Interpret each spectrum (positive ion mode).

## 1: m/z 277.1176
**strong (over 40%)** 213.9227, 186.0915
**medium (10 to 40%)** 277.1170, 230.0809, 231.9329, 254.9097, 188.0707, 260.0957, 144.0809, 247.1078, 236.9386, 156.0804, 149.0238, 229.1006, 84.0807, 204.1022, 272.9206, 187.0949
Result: Mass differences fit CH2O to 247.1078. Small ions: 156.0804 C11H10N+, 144.0809 C10H10N+, 84.0807 C5H10N+. Formula: undetermined. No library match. Elutes at 56 s.

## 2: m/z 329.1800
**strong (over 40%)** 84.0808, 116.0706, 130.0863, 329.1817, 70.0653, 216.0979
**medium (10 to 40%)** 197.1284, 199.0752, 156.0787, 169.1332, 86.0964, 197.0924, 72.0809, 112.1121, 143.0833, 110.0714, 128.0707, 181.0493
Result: Small ions: 116.0706 C5H10NO2+, 112.1121 C7H14N+, 86.0964 C5H12N+, 84.0808 C5H10N+, 72.0809 C4H10N+, 70.0653 C4H8N+. Formula candidates: C14H25N4O5+ 0.46. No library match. Elutes at 25 s.

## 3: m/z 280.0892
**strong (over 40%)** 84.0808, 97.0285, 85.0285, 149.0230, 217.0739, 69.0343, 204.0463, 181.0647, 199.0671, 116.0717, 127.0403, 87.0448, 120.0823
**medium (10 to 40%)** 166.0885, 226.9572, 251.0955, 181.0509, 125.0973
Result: Small ions: 87.0448 C4H7O2+, 85.0285 C4H5O2+, 84.0808 C5H10N+, 69.0343 C4H5O+. Formula: undetermined. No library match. Elutes at 49 s.

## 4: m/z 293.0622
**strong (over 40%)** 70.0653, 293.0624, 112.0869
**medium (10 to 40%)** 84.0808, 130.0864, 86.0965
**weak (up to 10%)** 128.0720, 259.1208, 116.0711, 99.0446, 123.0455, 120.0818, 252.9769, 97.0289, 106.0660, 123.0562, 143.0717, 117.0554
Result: Small ions: 86.0965 C5H12N+, 84.0808 C5H10N+, 70.0653 C4H8N+. Formula: undetermined. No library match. Elutes at 45 s.

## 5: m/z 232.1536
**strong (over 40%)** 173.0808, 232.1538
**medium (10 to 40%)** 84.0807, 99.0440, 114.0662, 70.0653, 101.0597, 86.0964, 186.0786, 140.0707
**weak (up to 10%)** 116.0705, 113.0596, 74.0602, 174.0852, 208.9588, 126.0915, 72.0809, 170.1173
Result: Best ion formula, uncertain: C11H22NO4+. Elutes at 25 s.
Fragment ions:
m/z 70.0653 C4H8N+
m/z 72.0809 C4H10N+
m/z 74.0602 C3H8NO+
m/z 84.0807 C5H10N+
m/z 86.0964 C5H12N+
m/z 99.0440 C5H7O2+
m/z 101.0597 C5H9O2+
m/z 113.0596 C6H9O2+
m/z 116.0705 C5H10NO2+
m/z 126.0915 C7H12NO+
m/z 170.1173 C9H16NO2+ loss of C2H6O2
m/z 173.0808 C8H13O4+ loss of C3H9N
m/z 232.1538 C11H22NO4+ (precursor)

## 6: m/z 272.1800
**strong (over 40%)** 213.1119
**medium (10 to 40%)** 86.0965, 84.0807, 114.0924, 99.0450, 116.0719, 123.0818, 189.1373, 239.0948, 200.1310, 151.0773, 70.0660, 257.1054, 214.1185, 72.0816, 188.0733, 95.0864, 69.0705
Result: Small ions: 114.0924 C6H12NO+, 95.0864 C7H11+, 86.0965 C5H12N+, 84.0807 C5H10N+, 72.0816 C4H10N+, 70.0660 C4H8N+, 69.0705 C5H9+. Formula: undetermined. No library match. Elutes at 53 s.

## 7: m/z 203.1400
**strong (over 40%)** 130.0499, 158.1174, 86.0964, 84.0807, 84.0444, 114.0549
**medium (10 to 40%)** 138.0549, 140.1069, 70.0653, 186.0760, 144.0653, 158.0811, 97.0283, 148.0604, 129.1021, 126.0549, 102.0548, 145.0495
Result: Likely formula C9H18N2O3 ([M+H]+, ion C9H19N2O3+). Elutes at 21 s.
Fragment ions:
m/z 70.0653 C4H8N+
m/z 84.0444 C4H6NO+
m/z 84.0807 C5H10N+
m/z 86.0964 C5H12N+
m/z 97.0283 C5H5O2+
m/z 102.0548 C4H8NO2+
m/z 114.0549 C5H8NO2+ loss of C4H11NO
m/z 126.0549 C6H8NO2+ loss of C3H11NO
m/z 129.1021 C6H13N2O+ loss of C3H6O2
m/z 130.0499 C5H8NO3+ loss of C4H11N
m/z 140.1069 C8H14NO+ loss of CH5NO2
m/z 144.0653 C6H10NO3+ loss of C3H9N
m/z 158.0811 C7H12NO3+ loss of C2H7N
m/z 158.1174 C8H16NO2+ loss of CH3NO

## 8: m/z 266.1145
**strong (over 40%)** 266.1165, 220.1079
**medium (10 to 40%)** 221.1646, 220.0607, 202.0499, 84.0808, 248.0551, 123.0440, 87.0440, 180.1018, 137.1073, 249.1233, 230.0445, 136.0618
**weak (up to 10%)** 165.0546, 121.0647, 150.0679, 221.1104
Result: Mass differences fit CH2O2 to 220.1079. Small ions: 137.1073 C8H13N2+, 87.0440 C4H7O2+, 84.0808 C5H10N+. Formula: undetermined. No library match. Elutes at 33 s.

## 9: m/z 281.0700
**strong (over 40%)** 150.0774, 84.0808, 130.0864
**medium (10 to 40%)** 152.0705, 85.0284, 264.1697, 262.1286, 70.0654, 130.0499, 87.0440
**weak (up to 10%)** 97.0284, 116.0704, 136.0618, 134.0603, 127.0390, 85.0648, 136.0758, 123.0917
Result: Small ions: 116.0704 C5H10NO2+, 87.0440 C4H7O2+, 85.0284 C4H5O2+, 84.0808 C5H10N+, 70.0654 C4H8N+. Formula: undetermined. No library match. Elutes at 20 s.

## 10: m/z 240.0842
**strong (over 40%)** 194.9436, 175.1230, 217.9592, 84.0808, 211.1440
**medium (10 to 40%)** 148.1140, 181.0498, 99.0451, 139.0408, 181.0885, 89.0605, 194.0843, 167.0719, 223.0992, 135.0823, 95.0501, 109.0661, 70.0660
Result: Small ions: 99.0451 C5H7O2+, 95.0501 C6H7O+, 89.0605 C4H9O2+, 84.0808 C5H10N+, 70.0660 C4H8N+. Formula: undetermined. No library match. Elutes at 58 s.

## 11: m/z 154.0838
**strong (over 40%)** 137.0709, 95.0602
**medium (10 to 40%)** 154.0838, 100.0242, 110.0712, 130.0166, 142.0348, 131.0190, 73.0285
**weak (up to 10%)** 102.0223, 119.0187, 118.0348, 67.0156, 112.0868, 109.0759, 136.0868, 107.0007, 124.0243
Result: Best ion formula, uncertain: C6H13NNaO2+. This spectrum alone may not be enough to confirm it. Some main peaks are unassigned, so the spectrum may be mixed. Elutes at 17 s.

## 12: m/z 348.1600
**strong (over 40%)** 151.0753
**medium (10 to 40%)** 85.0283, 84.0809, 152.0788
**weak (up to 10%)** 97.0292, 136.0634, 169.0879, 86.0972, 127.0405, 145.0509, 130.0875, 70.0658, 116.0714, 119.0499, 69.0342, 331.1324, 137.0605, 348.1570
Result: Small ions: 97.0292 C5H5O2+, 86.0972 C5H12N+, 85.0283 C4H5O2+, 84.0809 C5H10N+. Formula: undetermined. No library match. Elutes at 46 s.

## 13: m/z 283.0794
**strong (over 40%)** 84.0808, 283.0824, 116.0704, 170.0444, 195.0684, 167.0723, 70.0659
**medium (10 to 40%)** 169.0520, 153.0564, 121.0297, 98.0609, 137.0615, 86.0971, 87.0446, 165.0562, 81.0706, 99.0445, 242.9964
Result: Small ions: 116.0704 C5H10NO2+, 98.0609 C5H8NO+, 87.0446 C4H7O2+, 81.0706 C6H9+, 70.0659 C4H8N+. Formula: undetermined. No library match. Elutes at 44 s.

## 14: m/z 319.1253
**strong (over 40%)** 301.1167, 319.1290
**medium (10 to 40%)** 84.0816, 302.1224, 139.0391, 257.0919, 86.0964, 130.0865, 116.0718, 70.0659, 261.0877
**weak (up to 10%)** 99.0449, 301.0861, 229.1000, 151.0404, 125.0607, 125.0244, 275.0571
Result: Small ions: 125.0607 C7H9O2+, 125.0244 C6H5O3+, 99.0449 C5H7O2+, 86.0964 C5H12N+, 84.0816 C5H10N+, 70.0659 C4H8N+. Formula candidates: C14H20N2NaO5+ 0.31. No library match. Elutes at 42 s.

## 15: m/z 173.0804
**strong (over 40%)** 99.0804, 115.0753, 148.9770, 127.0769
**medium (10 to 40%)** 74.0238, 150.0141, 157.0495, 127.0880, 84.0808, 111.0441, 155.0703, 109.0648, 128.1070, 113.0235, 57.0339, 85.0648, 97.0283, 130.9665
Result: Mass differences fit H2O to 155.0703, CH2O2 + H2O to 109.0648, C2H2O3 to 99.0804. Small ions: 113.0235 C5H5O3+, 57.0339 C3H5O+. Formula: undetermined. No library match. Elutes at 32 s.

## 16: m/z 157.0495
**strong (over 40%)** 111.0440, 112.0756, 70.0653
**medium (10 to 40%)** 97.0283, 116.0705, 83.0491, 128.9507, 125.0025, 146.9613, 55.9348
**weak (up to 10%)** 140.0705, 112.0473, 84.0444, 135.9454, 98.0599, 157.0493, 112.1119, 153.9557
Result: Mass differences fit CH2O2 to 111.0440, C2H4O2 to 97.0283, C2H2O3 to 83.0491. Small ions: 84.0444 C4H6NO+. Formula: undetermined. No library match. Elutes at 29 s.

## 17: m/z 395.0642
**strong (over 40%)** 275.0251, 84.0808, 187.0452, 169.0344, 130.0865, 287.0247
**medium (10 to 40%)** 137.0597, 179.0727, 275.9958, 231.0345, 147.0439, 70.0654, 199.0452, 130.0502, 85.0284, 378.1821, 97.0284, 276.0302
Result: Small ions: 130.0502 C5H8NO3+, 85.0284 C4H5O2+, 84.0808 C5H10N+, 70.0654 C4H8N+. Formula: undetermined. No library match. Elutes at 19 s.

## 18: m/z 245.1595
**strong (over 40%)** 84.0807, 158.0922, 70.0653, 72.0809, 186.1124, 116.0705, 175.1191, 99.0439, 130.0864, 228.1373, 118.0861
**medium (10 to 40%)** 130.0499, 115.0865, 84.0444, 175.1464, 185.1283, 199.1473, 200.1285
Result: Small ions: 130.0499 C5H8NO3+, 118.0861 C5H12NO2+, 116.0705 C5H10NO2+, 115.0865 C5H11N2O+, 84.0807 C5H10N+, 84.0444 C4H6NO+, 72.0809 C4H10N+, 70.0653 C4H8N+. Formula candidates: C10H21N4O3+ 0.25. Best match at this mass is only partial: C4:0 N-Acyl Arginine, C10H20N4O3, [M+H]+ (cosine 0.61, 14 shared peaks). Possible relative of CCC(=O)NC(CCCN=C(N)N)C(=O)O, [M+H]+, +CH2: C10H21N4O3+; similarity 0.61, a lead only. Elutes at 24 s.

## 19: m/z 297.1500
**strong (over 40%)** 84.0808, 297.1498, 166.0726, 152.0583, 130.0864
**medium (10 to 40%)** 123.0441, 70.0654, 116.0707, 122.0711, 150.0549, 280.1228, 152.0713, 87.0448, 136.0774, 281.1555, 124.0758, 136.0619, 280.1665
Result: Mass differences fit NH3 to 280.1228. Small ions: 116.0707 C5H10NO2+, 87.0448 C4H7O2+, 84.0808 C5H10N+, 70.0654 C4H8N+. Formula: undetermined. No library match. Elutes at 26 s.

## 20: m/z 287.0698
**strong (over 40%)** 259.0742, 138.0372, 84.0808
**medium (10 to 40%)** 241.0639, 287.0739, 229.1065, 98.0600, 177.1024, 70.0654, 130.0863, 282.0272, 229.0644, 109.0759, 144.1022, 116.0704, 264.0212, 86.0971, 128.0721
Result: Mass differences fit CO to 259.0742, CH2O2 to 241.0639. Small ions: 116.0704 C5H10NO2+, 109.0759 C6H9N2+, 86.0971 C5H12N+, 84.0808 C5H10N+, 70.0654 C4H8N+. Formula candidates: C11H15N2O5S+ 0.46. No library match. Elutes at 37 s.

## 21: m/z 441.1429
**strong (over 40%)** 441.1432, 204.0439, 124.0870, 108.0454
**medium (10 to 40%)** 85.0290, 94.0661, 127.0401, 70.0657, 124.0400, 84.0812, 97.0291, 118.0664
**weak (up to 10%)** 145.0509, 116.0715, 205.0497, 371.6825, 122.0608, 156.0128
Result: [M+H]+ of C18H24N4O7S; best candidate, uncertain: Cc1cc(C)nc(NS(=O)(=O)c2ccc(NC3OC(CO)C(O)C(O)C3O)cc2)n1. Class: Benzene and substituted derivatives. Elutes at 55 s.
Chance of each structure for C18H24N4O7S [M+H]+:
Cc1cc(C)nc(NS(=O)(=O)c2ccc(NC3OC(CO)C(O)C(O)C3O)cc2)n1: 0.69
none of these: 0.31
Fragment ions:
m/z 70.0657 C4H8N+
m/z 84.0812 C5H10N+
m/z 85.0290 C4H5O2+
m/z 94.0661 C6H8N+
m/z 97.0291 C5H5O2+
m/z 108.0454 C6H6NO+
m/z 116.0715 C5H10NO2+
m/z 122.0608 C7H8NO+
m/z 124.0400 C6H6NO2+
m/z 124.0870 C6H10N3+
m/z 127.0401 C6H7O3+
m/z 145.0509 C7H5N4+
m/z 156.0128 C2H6NO7+
m/z 441.1432 C18H25N4O7S+ (precursor)

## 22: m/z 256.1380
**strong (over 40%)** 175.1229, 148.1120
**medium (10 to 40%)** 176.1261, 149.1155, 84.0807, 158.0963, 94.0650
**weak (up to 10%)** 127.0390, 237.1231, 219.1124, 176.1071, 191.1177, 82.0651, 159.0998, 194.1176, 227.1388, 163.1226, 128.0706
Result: Best ion formula, uncertain: C12H19N2O4+. What was isolated is the M+1 isotope of that ion. Elutes at 34 s.

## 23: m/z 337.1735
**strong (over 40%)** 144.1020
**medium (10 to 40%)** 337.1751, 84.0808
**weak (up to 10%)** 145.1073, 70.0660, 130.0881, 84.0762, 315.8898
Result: Small ions: 84.0808 C5H10N+, 70.0660 C4H8N+. Formula: undetermined. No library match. Elutes at 52 s.

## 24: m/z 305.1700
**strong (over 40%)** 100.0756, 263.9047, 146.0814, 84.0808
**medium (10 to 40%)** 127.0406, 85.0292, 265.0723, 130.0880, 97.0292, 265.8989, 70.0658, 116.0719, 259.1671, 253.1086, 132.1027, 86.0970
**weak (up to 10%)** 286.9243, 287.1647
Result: Likely formula C13H24N2O6 ([M+H]+, ion C13H25N2O6+). Elutes at 57 s.
Chance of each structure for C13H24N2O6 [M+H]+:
O=C(O)C(CCO)N1CCCN(C(CCO)C(=O)O)CC1: 0.31
none of these: 0.69
Fragment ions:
m/z 70.0658 C4H8N+
m/z 84.0808 C5H10N+
m/z 85.0292 C4H5O2+
m/z 86.0970 C5H12N+
m/z 97.0292 C5H5O2+
m/z 100.0756 C5H10NO+
m/z 127.0406 C9H5N+•
m/z 132.1027 C6H14NO2+
m/z 146.0814 C6H12NO3+
m/z 259.1671 C12H23N2O4+ loss of CH2O2

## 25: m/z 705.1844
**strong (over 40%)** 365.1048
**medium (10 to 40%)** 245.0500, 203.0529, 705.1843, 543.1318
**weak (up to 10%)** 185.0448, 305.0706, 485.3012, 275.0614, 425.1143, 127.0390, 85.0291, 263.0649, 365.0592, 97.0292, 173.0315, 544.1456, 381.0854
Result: Best ion formula, uncertain: C27H38NaO20+. Elutes at 16 s.
Fragment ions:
m/z 185.0448 C8H9O5+
m/z 203.0529 C6H12NaO6+
m/z 245.0500 C6H13O10+
m/z 275.0614 C7H15O11+
m/z 305.0706 C8H17O12+
m/z 365.1048 C12H22NaO11+
m/z 425.1143 C12H25O16+
m/z 543.1318 C21H28NaO15+
m/z 705.1843 C27H38NaO20+ (precursor)

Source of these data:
Species: Homo sapiens
Mass spectrometer: Q Exactive
Study design: Untargeted metabolomics of human plasma and stool samples to study the effect of sleep and circadian disruption. Runs include plasma and stool samples plus solvent blanks, methanol QC and standard mix runs.
Preparation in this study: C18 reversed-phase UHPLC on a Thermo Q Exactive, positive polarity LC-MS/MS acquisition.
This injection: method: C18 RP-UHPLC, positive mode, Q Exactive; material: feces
Title: ONR HumanStudy
MassIVE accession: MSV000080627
